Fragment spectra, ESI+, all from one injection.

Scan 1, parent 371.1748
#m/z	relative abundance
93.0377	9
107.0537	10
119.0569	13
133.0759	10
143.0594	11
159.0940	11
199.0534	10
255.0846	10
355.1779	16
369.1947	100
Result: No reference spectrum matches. Formula: undetermined. Elutes at 4.5 min.

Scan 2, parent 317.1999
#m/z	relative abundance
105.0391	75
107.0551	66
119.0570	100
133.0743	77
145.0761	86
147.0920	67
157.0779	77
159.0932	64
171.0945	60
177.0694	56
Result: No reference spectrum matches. Formula: undetermined. Elutes at 4.5 min.

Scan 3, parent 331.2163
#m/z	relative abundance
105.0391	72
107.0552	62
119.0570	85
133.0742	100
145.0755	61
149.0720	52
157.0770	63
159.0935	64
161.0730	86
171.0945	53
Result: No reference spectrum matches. Formula: undetermined. Elutes at 4.5 min.

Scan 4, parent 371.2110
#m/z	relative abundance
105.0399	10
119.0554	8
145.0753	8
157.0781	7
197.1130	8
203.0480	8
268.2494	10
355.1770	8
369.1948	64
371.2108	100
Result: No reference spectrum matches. Formula: undetermined. Elutes at 4.5 min.

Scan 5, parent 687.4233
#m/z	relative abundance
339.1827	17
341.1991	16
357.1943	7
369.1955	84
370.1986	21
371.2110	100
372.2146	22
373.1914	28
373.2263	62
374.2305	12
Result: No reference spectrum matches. Formula candidates: C38H59N2O9+ (97% of fragment height). Elutes at 4.5 min.

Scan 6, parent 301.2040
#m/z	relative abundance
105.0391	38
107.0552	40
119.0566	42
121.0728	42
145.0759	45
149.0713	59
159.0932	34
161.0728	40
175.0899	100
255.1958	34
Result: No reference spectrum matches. Formula: undetermined. Elutes at 4.6 min.

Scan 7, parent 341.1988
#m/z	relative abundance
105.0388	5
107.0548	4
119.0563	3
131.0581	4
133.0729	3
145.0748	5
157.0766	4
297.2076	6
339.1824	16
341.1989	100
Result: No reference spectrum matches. Formula: undetermined. Mass differences fit CO2 to 297.2076. Elutes at 4.7 min.

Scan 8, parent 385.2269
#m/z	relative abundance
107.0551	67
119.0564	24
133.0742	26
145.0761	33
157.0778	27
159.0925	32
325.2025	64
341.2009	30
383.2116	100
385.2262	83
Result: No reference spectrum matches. Formula: undetermined. Elutes at 4.7 min.

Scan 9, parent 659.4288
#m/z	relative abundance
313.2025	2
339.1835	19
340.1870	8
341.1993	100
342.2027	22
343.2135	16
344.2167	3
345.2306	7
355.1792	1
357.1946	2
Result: Ion formula probably C40H60NaO6+. This ion alone may not settle the call. Elutes at 4.7 min.

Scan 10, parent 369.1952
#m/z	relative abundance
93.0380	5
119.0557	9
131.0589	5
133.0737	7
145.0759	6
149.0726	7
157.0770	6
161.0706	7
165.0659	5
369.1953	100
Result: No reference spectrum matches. Formula: undetermined. Elutes at 4.8 min.

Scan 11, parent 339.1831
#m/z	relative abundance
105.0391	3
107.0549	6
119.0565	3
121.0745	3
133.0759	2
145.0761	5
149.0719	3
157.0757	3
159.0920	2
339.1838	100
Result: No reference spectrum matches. Formula: undetermined. Elutes at 4.8 min.

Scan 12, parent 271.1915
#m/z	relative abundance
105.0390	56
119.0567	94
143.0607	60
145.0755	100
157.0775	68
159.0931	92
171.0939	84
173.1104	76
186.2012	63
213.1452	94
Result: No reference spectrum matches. Formula: undetermined. Elutes at 4.9 min.

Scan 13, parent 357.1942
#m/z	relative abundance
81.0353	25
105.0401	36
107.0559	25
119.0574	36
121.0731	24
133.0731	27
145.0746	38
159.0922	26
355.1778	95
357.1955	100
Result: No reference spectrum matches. Formula: undetermined. Elutes at 4.9 min.

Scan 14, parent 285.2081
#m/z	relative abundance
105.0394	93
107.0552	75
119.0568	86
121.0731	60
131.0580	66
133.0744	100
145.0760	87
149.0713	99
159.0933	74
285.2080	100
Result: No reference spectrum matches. Formula: undetermined. Elutes at 4.9 min.

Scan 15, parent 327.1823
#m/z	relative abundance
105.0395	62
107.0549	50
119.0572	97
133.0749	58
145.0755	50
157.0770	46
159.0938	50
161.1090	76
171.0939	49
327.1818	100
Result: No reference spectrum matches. Formula: undetermined. Elutes at 4.9 min.

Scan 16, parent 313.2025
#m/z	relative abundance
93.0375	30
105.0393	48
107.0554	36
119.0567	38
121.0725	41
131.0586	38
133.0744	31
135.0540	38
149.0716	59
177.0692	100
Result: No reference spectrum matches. Formula: undetermined. Elutes at 4.9 min.

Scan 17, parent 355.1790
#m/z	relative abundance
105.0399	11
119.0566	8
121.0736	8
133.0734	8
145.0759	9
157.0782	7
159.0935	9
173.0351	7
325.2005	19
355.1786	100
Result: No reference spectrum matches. Formula: undetermined. Elutes at 5.0 min.

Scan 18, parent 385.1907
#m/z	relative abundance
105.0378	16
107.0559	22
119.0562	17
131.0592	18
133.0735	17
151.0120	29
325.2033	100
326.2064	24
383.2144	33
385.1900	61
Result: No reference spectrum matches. Formula: undetermined. Elutes at 5.0 min.

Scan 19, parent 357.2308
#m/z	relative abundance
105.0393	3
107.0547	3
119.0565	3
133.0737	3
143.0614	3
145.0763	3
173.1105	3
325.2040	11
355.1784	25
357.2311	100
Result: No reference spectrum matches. Formula: undetermined. Mass differences fit CH4O to 325.2040. Elutes at 5.0 min.

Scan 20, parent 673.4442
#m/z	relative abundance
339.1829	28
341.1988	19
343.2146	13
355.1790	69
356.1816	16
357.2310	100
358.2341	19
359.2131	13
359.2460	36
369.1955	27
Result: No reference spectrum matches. Formula candidates: C38H61N2O8+ (98% of fragment height). Elutes at 5.0 min.

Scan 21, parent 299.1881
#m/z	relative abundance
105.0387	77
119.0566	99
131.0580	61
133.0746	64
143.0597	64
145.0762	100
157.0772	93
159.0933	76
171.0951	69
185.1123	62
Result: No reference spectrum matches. Formula: undetermined. Elutes at 5.0 min.

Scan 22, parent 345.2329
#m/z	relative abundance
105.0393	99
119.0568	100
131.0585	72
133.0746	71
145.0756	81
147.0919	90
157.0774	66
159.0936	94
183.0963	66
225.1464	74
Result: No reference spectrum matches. Formula: undetermined. Elutes at 5.1 min.

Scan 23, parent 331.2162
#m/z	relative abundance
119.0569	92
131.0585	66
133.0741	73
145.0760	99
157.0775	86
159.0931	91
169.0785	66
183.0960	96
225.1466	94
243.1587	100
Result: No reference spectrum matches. Formula: undetermined. Elutes at 5.1 min.

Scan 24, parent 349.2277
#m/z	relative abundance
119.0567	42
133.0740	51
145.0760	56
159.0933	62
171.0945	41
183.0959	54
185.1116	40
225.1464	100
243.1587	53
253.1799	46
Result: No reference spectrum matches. Formula: undetermined. Elutes at 5.1 min.

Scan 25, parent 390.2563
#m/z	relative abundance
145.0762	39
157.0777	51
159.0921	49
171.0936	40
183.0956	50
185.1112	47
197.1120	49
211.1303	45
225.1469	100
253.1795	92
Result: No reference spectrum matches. Formula: undetermined. Elutes at 5.1 min.

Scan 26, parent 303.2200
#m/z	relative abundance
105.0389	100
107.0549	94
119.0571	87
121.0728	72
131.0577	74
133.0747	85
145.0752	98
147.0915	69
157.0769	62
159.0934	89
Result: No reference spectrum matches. Formula: undetermined. Elutes at 5.1 min.

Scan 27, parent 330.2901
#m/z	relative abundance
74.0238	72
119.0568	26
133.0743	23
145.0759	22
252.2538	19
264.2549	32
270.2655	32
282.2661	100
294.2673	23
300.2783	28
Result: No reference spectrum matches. Formula: undetermined. Mass differences fit CH2O to 300.2783, 2 H2O to 294.2673. Low-mass fragments fit 74.0238 C2H4NO2+. Elutes at 5.1 min.

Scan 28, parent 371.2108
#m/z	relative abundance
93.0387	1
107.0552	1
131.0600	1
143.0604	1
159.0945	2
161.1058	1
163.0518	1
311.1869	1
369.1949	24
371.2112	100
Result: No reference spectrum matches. Formula: undetermined. Elutes at 5.1 min.

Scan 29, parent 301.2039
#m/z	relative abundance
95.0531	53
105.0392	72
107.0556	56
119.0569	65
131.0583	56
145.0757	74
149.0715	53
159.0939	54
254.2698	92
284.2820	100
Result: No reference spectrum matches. Formula: undetermined. Elutes at 5.2 min.

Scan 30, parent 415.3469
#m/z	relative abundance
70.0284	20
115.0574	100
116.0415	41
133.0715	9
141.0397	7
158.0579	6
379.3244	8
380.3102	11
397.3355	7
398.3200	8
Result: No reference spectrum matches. Formula: undetermined. Mass differences fit H2O + NH3 to 380.3102. Low-mass fragments fit 70.0284 C3H4NO+. Elutes at 5.2 min.

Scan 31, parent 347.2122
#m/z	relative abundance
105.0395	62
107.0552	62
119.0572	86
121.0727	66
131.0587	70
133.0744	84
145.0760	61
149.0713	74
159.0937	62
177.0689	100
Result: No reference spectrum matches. Formula: undetermined. Elutes at 5.2 min.

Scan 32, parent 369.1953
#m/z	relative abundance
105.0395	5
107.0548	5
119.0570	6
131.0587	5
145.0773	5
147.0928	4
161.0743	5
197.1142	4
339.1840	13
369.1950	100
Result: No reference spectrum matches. Formula: undetermined. Mass differences fit CH2O to 339.1840. Elutes at 5.2 min.

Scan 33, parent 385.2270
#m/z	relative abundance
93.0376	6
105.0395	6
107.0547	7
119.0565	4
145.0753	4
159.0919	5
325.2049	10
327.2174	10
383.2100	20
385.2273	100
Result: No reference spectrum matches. Formula: undetermined. Mass differences fit C2H4O2 to 325.2049. Elutes at 5.3 min.

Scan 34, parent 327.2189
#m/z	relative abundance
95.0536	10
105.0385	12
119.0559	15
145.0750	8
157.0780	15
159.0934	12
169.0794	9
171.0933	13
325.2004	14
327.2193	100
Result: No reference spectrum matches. Formula: undetermined. Elutes at 5.4 min.

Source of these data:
Source: Sarcophyton glaucum
Instrument: maXis
Study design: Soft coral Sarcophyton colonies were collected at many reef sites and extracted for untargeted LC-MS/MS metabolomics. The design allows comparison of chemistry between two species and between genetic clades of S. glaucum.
Genotype: clade D
Method: C18 reverse phase, ESI positive, maXis
Extract: dichloromethane-methanol (1:1)
Latitude and longitude as deposited: 7.27 N, 134.53 E
Material: soft coral tissue, dried
Data set: Sarcophyton coral samples from Palau
Repository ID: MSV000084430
